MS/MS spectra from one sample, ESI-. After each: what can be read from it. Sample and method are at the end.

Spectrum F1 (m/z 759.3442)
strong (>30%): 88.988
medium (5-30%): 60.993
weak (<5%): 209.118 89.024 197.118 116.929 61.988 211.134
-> Ranked ion formulas (unconfirmed): C49H47N2O6-, score 0.10. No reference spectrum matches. Energy setting: 27.5.

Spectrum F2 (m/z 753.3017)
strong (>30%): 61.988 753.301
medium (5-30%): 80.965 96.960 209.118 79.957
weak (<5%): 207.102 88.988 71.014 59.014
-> Ranked ion formulas (unconfirmed): C38H49N4O8S2-, score 0.08. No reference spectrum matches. Energy setting: 27.5.

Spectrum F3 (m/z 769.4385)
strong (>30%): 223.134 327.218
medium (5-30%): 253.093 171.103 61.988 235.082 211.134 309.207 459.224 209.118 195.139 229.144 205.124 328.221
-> Ion formula probably C40H65O14-. Energy setting: 27.5.
Peak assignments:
- 171.103 C9H15O3-
- 195.139 C12H19O2-
- 205.124 C13H17O2-
- 209.118 C12H17O3-
- 211.134 C12H19O3-
- 223.134 C13H19O3-
- 229.144 C12H21O4-
- 235.082 C9H15O7-
- 253.093 C9H17O8-
- 309.207 C18H29O4-
- 327.218 C18H31O5-
- 459.224 C22H35O10-

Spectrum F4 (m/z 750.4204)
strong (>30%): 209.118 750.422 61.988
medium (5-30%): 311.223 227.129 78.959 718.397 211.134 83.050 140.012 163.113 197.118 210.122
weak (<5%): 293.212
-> Neutral losses: CH4O to 718.397. Small ions: 163.113 C11H15O-, 83.050 C5H7O-. Formula: undetermined. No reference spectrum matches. Energy setting: 27.5.

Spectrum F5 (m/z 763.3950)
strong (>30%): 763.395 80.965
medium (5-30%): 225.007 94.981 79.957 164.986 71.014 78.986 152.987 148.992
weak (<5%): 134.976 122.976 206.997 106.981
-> Tentatively the lipid SQDG 28:3;O2 (C37H64O14S, [M-H]-). Energy setting: 27.5.
Peak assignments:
- 71.014 C3H3O2-
- 78.986 CH3O2S-
- 80.965 HO3S-
- 94.981 CH3O3S-
- 122.976 C2H3O4S-
- 134.976 C3H3O4S-
- 148.992 C4H5O4S-
- 152.987 C3H5O5S-
- 164.986 C4H5O5S-
- 225.007 C6H9O7S-
- 763.395 precursor

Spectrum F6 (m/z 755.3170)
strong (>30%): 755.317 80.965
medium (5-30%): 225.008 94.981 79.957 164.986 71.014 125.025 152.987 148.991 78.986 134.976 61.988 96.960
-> Small ions: 125.025 C6H5O3-, 71.014 C3H3O2-. Formula: undetermined. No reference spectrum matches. Energy setting: 27.5.

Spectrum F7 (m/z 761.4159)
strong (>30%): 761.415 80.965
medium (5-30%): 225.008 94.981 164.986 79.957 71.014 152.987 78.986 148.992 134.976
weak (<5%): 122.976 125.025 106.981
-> Tentatively the lipid SQDG 29:3;O (C38H66O13S, [M-H]-). Energy setting: 27.5.
Peak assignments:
- 71.014 C3H3O2-
- 78.986 CH3O2S-
- 80.965 HO3S-
- 94.981 CH3O3S-
- 106.981 C2H3O3S-
- 122.976 C2H3O4S-
- 125.025 C6H5O3-
- 134.976 C3H3O4S-
- 148.992 C4H5O4S-
- 152.987 C3H5O5S-
- 164.986 C4H5O5S-
- 225.008 C6H9O7S-
- 761.415 precursor

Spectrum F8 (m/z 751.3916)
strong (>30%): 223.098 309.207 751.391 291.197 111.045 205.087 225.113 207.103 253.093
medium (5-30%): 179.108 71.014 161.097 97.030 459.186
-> Ranked ion formulas (unconfirmed): C39H59O14-, score 0.89. Assuming C39H59O14-: main product ions: 309.207 C18H29O4-, 291.197 C18H27O3-, 253.093 C9H17O8-, 225.113 C12H17O4-, 223.098 C12H15O4-, 207.103 C12H15O3-, 205.087 C12H13O3-, 179.108 C11H15O2-, 161.097 C11H13O-, 111.045 C6H7O2-, 97.030 C5H5O2-, 71.014 C3H3O2-. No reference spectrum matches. Energy setting: 27.5.

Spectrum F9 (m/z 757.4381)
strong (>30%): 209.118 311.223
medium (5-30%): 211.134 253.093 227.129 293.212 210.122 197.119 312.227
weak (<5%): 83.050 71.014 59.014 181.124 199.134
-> Ranked ion formulas (unconfirmed): C39H65O14-, score 0.88. Assuming C39H65O14-: main product ions: 311.223 C18H31O4-, 293.212 C18H29O3-, 253.093 C9H17O8-, 227.129 C12H19O4-, 211.134 C12H19O3-, 209.118 C12H17O3-, 197.119 C11H17O3-, 83.050 C5H7O-, 71.014 C3H3O2-, 59.014 C2H3O2-. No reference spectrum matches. Energy setting: 27.5.

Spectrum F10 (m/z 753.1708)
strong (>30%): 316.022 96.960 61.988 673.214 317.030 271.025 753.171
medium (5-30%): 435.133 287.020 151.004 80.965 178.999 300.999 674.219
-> Neutral losses: SO3 to 673.214. Formula: undetermined. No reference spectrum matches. Energy setting: 27.5.

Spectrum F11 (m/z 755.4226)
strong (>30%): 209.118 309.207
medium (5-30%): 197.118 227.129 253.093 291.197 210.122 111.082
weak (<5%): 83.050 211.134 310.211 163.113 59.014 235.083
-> Ranked ion formulas (unconfirmed): C39H63O14-, score 0.86. Assuming C39H63O14-: fragments: 309.207 C18H29O4-, 291.197 C18H27O3-, 253.093 C9H17O8-, 227.129 C12H19O4-, 211.134 C12H19O3-, 209.118 C12H17O3-, 197.118 C11H17O3-, 111.082 C7H11O-, 83.050 C5H7O-. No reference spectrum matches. Energy setting: 27.5.

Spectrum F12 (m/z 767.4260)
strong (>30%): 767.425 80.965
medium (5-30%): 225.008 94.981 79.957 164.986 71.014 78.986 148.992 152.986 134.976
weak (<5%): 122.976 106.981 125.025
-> Tentatively the lipid SQDG 28:1;O2 (C37H68O14S, [M-H]-). Energy setting: 27.5.
Peak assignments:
- 71.014 C3H3O2-
- 78.986 CH3O2S-
- 80.965 HO3S-
- 94.981 CH3O3S-
- 106.981 C2H3O3S-
- 122.976 C2H3O4S-
- 125.025 C6H5O3-
- 134.976 C3H3O4S-
- 148.992 C4H5O4S-
- 152.986 C3H5O5S-
- 164.986 C4H5O5S-
- 225.008 C6H9O7S-
- 767.425 precursor

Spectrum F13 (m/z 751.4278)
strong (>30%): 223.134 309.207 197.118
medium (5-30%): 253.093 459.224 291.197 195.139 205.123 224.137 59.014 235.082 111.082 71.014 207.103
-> Ranked ion formulas (unconfirmed): C40H63O13-, score 0.87. Assuming C40H63O13-: main product ions: 459.224 C22H35O10-, 309.207 C18H29O4-, 291.197 C18H27O3-, 253.093 C9H17O8-, 235.082 C9H15O7-, 223.134 C13H19O3-, 207.103 C12H15O3-, 205.123 C13H17O2-, 197.118 C11H17O3-, 195.139 C12H19O2-, 111.082 C7H11O-, 71.014 C3H3O2-, 59.014 C2H3O2-. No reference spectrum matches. Energy setting: 27.5.

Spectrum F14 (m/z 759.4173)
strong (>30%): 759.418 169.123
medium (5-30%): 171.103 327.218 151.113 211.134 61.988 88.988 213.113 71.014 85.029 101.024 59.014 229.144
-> Small ions: 171.103 C9H15O3-, 169.123 C10H17O2-, 151.113 C10H15O-, 101.024 C4H5O3-, 85.029 C4H5O2-, 71.014 C3H3O2-, 59.014 C2H3O2-. Formula: undetermined. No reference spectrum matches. Energy setting: 27.5.

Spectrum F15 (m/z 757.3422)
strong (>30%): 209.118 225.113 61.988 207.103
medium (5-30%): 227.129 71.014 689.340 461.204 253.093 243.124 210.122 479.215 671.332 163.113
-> Ion formula probably C34H58ClO16-. Energy setting: 27.5.
Peak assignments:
- 71.014 C3H3O2-
- 163.113 C11H15O-
- 207.103 C12H15O3-
- 209.118 C12H17O3-
- 225.113 C12H17O4-
- 227.129 C12H19O4-
- 243.124 C12H19O5-
- 253.093 C9H17O8-
- 461.204 C21H33O11-
- 479.215 C21H35O12-
- 671.332 C33H51O14- loss of CH7ClO2
- 689.340 C33H53O15- loss of CH5ClO

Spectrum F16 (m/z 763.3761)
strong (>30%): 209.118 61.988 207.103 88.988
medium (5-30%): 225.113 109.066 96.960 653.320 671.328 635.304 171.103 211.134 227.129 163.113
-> Small ions: 171.103 C9H15O3-, 163.113 C11H15O-, 109.066 C7H9O-. Formula: undetermined. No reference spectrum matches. Energy setting: 27.5.

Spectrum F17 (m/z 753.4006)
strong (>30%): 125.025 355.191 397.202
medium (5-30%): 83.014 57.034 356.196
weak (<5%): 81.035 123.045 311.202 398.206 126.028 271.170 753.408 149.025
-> Small ions: 125.025 C6H5O3-, 83.014 C4H3O2-, 57.034 C3H5O-. Formula: undetermined. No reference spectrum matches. Energy setting: 27.5.

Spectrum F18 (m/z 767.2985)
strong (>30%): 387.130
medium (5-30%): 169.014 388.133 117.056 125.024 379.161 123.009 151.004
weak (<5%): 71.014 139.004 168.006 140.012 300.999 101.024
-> Small ions: 125.024 C6H5O3-, 117.056 C5H9O3-. Formula: undetermined. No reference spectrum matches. Energy setting: 27.5.

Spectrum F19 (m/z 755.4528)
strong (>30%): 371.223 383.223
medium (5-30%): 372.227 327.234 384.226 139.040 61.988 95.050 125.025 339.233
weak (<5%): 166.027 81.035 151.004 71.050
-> Small ions: 139.040 C7H7O3-, 125.025 C6H5O3-, 95.050 C6H7O-. Formula: undetermined. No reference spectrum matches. Energy setting: 27.5.

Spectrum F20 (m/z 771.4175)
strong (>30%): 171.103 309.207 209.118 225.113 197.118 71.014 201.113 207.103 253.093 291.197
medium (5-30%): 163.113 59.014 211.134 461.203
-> Ion formula probably C39H63O15-. Energy setting: 27.5.
Peak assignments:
- 59.014 C2H3O2-
- 71.014 C3H3O2-
- 163.113 C11H15O-
- 171.103 C9H15O3-
- 197.118 C11H17O3-
- 201.113 C10H17O4-
- 207.103 C12H15O3-
- 209.118 C12H17O3-
- 211.134 C12H19O3-
- 225.113 C12H17O4-
- 253.093 C9H17O8-
- 291.197 C18H27O3-
- 309.207 C18H29O4-
- 461.203 C21H33O11-

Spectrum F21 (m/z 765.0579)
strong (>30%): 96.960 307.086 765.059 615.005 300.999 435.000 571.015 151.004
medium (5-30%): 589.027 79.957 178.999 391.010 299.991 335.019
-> C34H21O21-; most likely C34H22O21 as [M-H]-. No structure assigned. Energy setting: 27.5.

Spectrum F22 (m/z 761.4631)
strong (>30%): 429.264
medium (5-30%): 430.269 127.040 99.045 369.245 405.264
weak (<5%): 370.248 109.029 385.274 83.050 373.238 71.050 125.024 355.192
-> Small ions: 127.040 C6H7O3-, 99.045 C5H7O2-. Formula: undetermined. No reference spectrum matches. Energy setting: 27.5.

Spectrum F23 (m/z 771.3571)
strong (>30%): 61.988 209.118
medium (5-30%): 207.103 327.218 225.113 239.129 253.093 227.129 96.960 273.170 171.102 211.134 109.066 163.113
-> Small ions: 171.102 C9H15O3-, 163.113 C11H15O-, 109.066 C7H9O-. Formula: undetermined. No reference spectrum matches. Energy setting: 27.5.

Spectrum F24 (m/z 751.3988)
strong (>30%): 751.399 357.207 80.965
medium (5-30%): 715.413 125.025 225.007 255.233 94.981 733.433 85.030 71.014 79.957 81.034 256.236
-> Small ions: 125.025 C6H5O3-, 85.030 C4H5O2-, 81.034 C5H5O-, 71.014 C3H3O2-. Formula: undetermined. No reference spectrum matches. Energy setting: 27.5.

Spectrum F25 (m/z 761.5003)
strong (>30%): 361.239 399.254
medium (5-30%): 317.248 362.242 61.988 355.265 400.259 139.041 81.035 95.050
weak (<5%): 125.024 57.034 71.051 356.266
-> Small ions: 139.041 C7H7O3-, 95.050 C6H7O-, 81.035 C5H5O-. Formula: undetermined. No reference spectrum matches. Energy setting: 27.5.

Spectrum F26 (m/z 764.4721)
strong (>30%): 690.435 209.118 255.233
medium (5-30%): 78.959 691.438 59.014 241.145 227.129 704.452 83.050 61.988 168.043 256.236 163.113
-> Tentatively the lipid PC 28:2;O2 (C36H68NO10P, [M+CH3COO]-). Energy setting: 27.5.
Peak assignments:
- 59.014 C2H3O2-
- 78.959 O3P-
- 83.050 C5H7O-
- 163.113 C11H15O-
- 168.043 C4H11NO4P-
- 209.118 C12H17O3-
- 227.129 C12H19O4-
- 241.145 C13H21O4-
- 255.233 C16H31O2-
- 690.435 C35H65NO10P- loss of C3H6O2
- 704.452 C36H67NO10P- loss of C2H4O2

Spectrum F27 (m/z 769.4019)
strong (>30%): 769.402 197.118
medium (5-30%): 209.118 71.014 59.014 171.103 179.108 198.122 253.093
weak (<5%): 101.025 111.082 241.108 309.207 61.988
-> Small ions: 171.103 C9H15O3-, 71.014 C3H3O2-, 59.014 C2H3O2-. Formula: undetermined. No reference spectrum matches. Energy setting: 27.5.

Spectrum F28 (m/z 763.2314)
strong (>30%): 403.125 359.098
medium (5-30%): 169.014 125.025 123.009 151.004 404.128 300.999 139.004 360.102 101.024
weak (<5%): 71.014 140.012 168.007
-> Small ions: 125.025 C6H5O3-, 101.024 C4H5O3-. Formula: undetermined. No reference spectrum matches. Energy setting: 27.5.

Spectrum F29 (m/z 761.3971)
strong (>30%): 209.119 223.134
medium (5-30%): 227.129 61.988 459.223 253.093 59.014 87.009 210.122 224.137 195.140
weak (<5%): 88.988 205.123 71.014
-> Small ions: 87.009 C3H3O3-, 59.014 C2H3O2-. Formula: undetermined. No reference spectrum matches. Energy setting: 27.5.

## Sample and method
Source given for the study: Syzygium hancei
Mass spectrometer: Q Exactive
Project: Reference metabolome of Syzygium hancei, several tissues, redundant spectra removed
